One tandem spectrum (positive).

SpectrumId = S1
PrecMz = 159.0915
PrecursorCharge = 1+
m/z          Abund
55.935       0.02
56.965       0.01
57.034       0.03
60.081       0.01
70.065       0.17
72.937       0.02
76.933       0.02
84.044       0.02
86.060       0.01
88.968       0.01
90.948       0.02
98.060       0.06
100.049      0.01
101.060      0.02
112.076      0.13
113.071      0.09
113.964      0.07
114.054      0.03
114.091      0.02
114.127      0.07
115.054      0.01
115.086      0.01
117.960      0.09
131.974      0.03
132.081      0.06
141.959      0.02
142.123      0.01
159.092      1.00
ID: Likely formula C10H10N2 ([M+H]+, ion C10H11N2+). Retention time: 0.5 min.

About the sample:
Organism: Rattus norvegicus
Mass spectrometer: Q Exactive
Preparation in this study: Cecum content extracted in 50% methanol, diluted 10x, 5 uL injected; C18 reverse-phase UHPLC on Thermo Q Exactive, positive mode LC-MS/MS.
Run details: extract: 50% MeOH; method: C18 reverse phase, positive mode, Q Exactive; setting: site NY; material: cecum
Project: CMI - SEED - Cecum Metabolomics
